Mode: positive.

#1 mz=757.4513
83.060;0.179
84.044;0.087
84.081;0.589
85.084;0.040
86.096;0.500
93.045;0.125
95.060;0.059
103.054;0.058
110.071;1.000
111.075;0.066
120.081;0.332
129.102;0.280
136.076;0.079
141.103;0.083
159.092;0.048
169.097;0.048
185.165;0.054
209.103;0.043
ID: By mass alone: 136.076 C8H10NO+, 129.102 C6H13N2O+, 120.081 C8H10N+, 110.071 C5H8N3+, 103.054 C8H7+, 95.060 C5H7N2+, 93.045 C5H5N2+, 86.096 C5H12N+, 84.081 C5H10N+, 84.044 C4H6NO+, 83.060 C4H7N2+. No formula scored well. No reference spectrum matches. The spectrum may be mixed. It comes off at 1004 s. CE 50.

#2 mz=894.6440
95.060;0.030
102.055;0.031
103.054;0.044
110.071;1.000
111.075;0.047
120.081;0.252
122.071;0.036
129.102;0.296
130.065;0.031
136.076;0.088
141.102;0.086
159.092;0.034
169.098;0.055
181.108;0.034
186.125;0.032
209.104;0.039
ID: By mass alone: 141.102 C7H13N2O+, 136.076 C8H10NO+, 129.102 C6H13N2O+, 120.081 C8H10N+, 110.071 C5H8N3+. No formula scored well. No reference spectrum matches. The spectrum may be mixed. It comes off at 1002 s. CE 50.

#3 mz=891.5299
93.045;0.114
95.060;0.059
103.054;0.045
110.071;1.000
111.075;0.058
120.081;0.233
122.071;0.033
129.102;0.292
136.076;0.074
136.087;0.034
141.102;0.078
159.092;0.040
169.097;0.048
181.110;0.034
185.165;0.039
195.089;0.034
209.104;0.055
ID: By mass alone: 141.102 C7H13N2O+, 136.076 C8H10NO+, 129.102 C6H13N2O+, 120.081 C8H10N+, 110.071 C5H8N3+, 95.060 C5H7N2+, 93.045 C5H5N2+. No formula scored well. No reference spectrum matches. The spectrum may be mixed. It comes off at 997 s. CE 50.

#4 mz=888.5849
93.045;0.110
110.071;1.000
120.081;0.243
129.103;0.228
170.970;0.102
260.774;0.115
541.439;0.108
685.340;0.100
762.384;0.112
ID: By mass alone: 120.081 C8H10N+, 110.071 C5H8N3+, 93.045 C5H5N2+. No formula scored well. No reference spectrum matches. The spectrum may be mixed. It comes off at 996 s. CE 50.

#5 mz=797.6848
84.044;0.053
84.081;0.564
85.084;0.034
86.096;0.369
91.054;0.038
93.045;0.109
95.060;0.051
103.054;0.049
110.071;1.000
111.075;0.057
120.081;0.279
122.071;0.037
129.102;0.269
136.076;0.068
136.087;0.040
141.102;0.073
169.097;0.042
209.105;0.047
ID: By mass alone: 141.102 C7H13N2O+, 136.076 C8H10NO+, 129.102 C6H13N2O+, 120.081 C8H10N+, 110.071 C5H8N3+, 95.060 C5H7N2+, 93.045 C5H5N2+, 86.096 C5H12N+, 84.081 C5H10N+, 84.044 C4H6NO+. No formula scored well. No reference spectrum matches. The spectrum may be mixed. It comes off at 997 s. CE 50.

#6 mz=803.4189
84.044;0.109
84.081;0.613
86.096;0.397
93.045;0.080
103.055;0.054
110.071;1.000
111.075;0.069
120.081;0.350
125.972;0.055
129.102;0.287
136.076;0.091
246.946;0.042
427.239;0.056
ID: By mass alone: 136.076 C8H10NO+, 129.102 C6H13N2O+, 120.081 C8H10N+, 110.071 C5H8N3+, 103.055 C8H7+, 93.045 C5H5N2+, 86.096 C5H12N+, 84.081 C5H10N+, 84.044 C4H6NO+. No formula scored well. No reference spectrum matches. The spectrum may be mixed. It comes off at 1003 s. CE 50.

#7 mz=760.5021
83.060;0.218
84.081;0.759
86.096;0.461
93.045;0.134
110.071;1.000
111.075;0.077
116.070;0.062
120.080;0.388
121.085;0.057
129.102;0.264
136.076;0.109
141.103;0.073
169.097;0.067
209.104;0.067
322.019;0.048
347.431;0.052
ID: By mass alone: 169.097 C8H13N2O2+, 136.076 C8H10NO+, 129.102 C6H13N2O+, 120.080 C8H10N+, 110.071 C5H8N3+, 93.045 C5H5N2+, 86.096 C5H12N+, 84.081 C5H10N+, 83.060 C4H7N2+. No formula scored well. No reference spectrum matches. The spectrum may be mixed. It comes off at 995 s. CE 50.

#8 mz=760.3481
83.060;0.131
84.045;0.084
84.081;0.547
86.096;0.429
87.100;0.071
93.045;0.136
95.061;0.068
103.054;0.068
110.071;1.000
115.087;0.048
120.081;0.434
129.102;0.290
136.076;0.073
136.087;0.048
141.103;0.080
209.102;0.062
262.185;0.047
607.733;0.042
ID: By mass alone: 141.103 C7H13N2O+, 136.076 C8H10NO+, 129.102 C6H13N2O+, 120.081 C8H10N+, 110.071 C5H8N3+, 103.054 C8H7+, 93.045 C5H5N2+, 86.096 C5H12N+, 84.081 C5H10N+, 84.045 C4H6NO+, 83.060 C4H7N2+. No formula scored well. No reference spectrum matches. The spectrum may be mixed. It comes off at 1002 s. CE 50.

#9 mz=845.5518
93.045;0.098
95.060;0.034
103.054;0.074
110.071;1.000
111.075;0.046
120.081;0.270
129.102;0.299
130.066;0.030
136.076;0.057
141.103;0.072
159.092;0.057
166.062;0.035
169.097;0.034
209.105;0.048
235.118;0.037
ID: By mass alone: 159.092 C10H11N2+, 136.076 C8H10NO+, 129.102 C6H13N2O+, 120.081 C8H10N+, 110.071 C5H8N3+, 103.054 C8H7+, 93.045 C5H5N2+. No formula scored well. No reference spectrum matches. The spectrum may be mixed. It comes off at 1003 s. CE 50.

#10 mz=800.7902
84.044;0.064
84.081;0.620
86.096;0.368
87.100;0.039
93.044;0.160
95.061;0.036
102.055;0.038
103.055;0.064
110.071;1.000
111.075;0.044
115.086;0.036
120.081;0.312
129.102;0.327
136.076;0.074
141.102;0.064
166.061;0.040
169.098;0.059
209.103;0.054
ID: By mass alone: 141.102 C7H13N2O+, 136.076 C8H10NO+, 129.102 C6H13N2O+, 120.081 C8H10N+, 110.071 C5H8N3+, 93.044 C5H5N2+, 86.096 C5H12N+, 84.081 C5H10N+, 84.044 C4H6NO+. No formula scored well. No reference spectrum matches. It comes off at 1001 s. CE 50.

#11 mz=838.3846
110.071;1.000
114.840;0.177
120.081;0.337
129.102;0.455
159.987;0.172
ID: By mass alone: 129.102 C6H13N2O+, 120.081 C8H10N+. No formula scored well. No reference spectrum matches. The spectrum may be mixed. It comes off at 1001 s. CE 50.

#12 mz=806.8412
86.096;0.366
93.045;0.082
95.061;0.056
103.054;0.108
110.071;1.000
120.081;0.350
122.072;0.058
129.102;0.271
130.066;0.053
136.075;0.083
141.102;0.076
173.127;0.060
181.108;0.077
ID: By mass alone: 141.102 C7H13N2O+, 136.075 C8H10NO+, 129.102 C6H13N2O+, 120.081 C8H10N+, 110.071 C5H8N3+, 103.054 C8H7+, 95.061 C5H7N2+, 93.045 C5H5N2+, 86.096 C5H12N+. No formula scored well. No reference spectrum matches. It comes off at 1002 s. CE 50.

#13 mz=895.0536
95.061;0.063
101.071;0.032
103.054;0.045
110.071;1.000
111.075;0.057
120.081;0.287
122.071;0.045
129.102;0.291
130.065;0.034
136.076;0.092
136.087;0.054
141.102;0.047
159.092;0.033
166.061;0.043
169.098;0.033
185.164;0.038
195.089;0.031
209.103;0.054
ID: By mass alone: 136.076 C8H10NO+, 129.102 C6H13N2O+, 120.081 C8H10N+, 110.071 C5H8N3+, 95.061 C5H7N2+. No formula scored well. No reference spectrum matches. The spectrum may be mixed. It comes off at 996 s. CE 50.

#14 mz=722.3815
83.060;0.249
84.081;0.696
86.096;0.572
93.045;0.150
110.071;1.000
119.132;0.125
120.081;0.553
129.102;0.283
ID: By mass alone: 129.102 C6H13N2O+, 120.081 C8H10N+, 110.071 C5H8N3+, 93.045 C5H5N2+, 86.096 C5H12N+, 84.081 C5H10N+, 83.060 C4H7N2+. No formula scored well. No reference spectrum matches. The spectrum may be mixed. It comes off at 1003 s. CE 50.

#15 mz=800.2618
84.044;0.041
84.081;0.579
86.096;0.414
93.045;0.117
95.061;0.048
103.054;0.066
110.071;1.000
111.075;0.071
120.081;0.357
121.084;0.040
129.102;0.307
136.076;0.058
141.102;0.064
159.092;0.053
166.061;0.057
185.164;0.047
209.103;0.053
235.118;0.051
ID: By mass alone: 159.092 C10H11N2+, 141.102 C7H13N2O+, 129.102 C6H13N2O+, 120.081 C8H10N+, 110.071 C5H8N3+, 103.054 C8H7+, 93.045 C5H5N2+, 86.096 C5H12N+, 84.081 C5H10N+. No formula scored well. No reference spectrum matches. The spectrum may be mixed. It comes off at 998 s. CE 50.

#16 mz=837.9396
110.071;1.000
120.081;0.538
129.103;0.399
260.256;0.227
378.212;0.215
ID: By mass alone: 129.103 C6H13N2O+, 120.081 C8H10N+, 110.071 C5H8N3+. No formula scored well. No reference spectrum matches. It comes off at 1002 s. CE 50.

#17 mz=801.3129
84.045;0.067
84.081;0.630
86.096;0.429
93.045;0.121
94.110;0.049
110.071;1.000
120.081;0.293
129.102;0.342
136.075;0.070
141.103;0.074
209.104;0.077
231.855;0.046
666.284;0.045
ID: By mass alone: 136.075 C8H10NO+, 129.102 C6H13N2O+, 120.081 C8H10N+, 110.071 C5H8N3+, 93.045 C5H5N2+, 86.096 C5H12N+, 84.081 C5H10N+, 84.045 C4H6NO+. No formula scored well. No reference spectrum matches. The spectrum may be mixed. It comes off at 1003 s. CE 50.

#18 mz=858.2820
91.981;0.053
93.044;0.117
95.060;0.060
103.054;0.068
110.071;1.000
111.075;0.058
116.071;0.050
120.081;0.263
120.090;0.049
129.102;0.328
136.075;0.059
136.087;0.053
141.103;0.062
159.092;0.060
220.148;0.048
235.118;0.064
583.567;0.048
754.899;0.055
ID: By mass alone: 159.092 C10H11N2+, 136.075 C8H10NO+, 129.102 C6H13N2O+, 120.081 C8H10N+, 110.071 C5H8N3+, 103.054 C8H7+, 95.060 C5H7N2+, 93.044 C5H5N2+. No formula scored well. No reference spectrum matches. The spectrum may be mixed. It comes off at 1002 s. CE 50.

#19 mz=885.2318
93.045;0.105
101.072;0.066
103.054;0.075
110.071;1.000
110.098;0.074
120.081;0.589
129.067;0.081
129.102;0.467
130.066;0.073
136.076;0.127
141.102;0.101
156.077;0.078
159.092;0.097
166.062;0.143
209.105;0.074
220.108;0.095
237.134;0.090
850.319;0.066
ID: By mass alone: 159.092 C10H11N2+, 156.077 C6H10N3O2+, 141.102 C7H13N2O+, 136.076 C8H10NO+, 129.102 C6H13N2O+, 120.081 C8H10N+, 110.071 C5H8N3+, 103.054 C8H7+, 93.045 C5H5N2+. No formula scored well. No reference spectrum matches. The spectrum may be mixed. It comes off at 1000 s. CE 50.

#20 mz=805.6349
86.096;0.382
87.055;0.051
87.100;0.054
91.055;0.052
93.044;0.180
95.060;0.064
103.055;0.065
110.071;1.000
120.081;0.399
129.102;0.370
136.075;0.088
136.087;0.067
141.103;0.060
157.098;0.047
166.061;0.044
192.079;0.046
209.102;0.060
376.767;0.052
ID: By mass alone: 136.075 C8H10NO+, 129.102 C6H13N2O+, 120.081 C8H10N+, 110.071 C5H8N3+, 103.055 C8H7+, 95.060 C5H7N2+, 93.044 C5H5N2+, 91.055 C7H7+, 87.055 C3H7N2O+, 86.096 C5H12N+. No formula scored well. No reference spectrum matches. The spectrum may be mixed. It comes off at 1001 s. CE 50.

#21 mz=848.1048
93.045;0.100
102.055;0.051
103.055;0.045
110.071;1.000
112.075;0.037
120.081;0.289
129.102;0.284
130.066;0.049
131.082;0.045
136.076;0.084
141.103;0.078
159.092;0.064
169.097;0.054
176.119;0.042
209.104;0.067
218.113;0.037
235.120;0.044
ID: By mass alone: 169.097 C8H13N2O2+, 159.092 C10H11N2+, 141.103 C7H13N2O+, 129.102 C6H13N2O+, 120.081 C8H10N+, 110.071 C5H8N3+, 102.055 C4H8NO2+, 93.045 C5H5N2+. No formula scored well. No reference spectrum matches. The spectrum may be mixed. It comes off at 1003 s. CE 50.

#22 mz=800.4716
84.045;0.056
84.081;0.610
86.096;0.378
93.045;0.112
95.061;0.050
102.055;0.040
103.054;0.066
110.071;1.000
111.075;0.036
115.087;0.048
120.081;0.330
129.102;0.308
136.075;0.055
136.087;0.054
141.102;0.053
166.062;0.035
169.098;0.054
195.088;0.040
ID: By mass alone: 141.102 C7H13N2O+, 136.075 C8H10NO+, 129.102 C6H13N2O+, 120.081 C8H10N+, 110.071 C5H8N3+, 103.054 C8H7+, 93.045 C5H5N2+, 86.096 C5H12N+, 84.081 C5H10N+, 84.045 C4H6NO+. No formula scored well. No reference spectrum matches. The spectrum may be mixed. It comes off at 1002 s. CE 50.

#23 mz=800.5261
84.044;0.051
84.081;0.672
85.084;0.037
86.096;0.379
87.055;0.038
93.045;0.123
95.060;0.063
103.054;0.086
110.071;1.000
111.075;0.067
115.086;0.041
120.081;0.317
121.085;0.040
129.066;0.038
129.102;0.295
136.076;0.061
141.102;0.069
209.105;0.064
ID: By mass alone: 141.102 C7H13N2O+, 136.076 C8H10NO+, 129.102 C6H13N2O+, 120.081 C8H10N+, 110.071 C5H8N3+, 103.054 C8H7+, 95.060 C5H7N2+, 93.045 C5H5N2+, 86.096 C5H12N+, 84.081 C5H10N+, 84.044 C4H6NO+. No formula scored well. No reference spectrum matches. The spectrum may be mixed. It comes off at 1000 s. CE 50.

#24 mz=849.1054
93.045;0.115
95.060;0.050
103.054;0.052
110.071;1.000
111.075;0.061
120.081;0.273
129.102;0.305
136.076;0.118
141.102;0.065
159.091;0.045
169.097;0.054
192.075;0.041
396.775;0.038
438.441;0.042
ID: By mass alone: 169.097 C8H13N2O2+, 141.102 C7H13N2O+, 136.076 C8H10NO+, 129.102 C6H13N2O+, 120.081 C8H10N+, 110.071 C5H8N3+, 103.054 C8H7+, 95.060 C5H7N2+, 93.045 C5H5N2+. No formula scored well. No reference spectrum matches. The spectrum may be mixed. It comes off at 999 s. CE 50.

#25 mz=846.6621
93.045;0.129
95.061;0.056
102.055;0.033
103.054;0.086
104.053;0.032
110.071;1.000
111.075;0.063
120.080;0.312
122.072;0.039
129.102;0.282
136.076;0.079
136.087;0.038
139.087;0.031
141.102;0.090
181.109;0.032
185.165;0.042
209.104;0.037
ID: By mass alone: 141.102 C7H13N2O+, 136.076 C8H10NO+, 129.102 C6H13N2O+, 120.080 C8H10N+, 110.071 C5H8N3+, 103.054 C8H7+, 95.061 C5H7N2+, 93.045 C5H5N2+. No formula scored well. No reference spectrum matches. It comes off at 1001 s. CE 50.

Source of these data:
Species: Homo sapiens (uninfected)
Acquired on: Thermo Orbitrap Exploris 240
Sample metadata: health: uninfected; material: red blood cells; dose: 41 µM; time: 8 h; chromatography: HILIC; Atlantis Premier BEH Z-HILIC (100 x 2.1mm, 1.7um)
Title: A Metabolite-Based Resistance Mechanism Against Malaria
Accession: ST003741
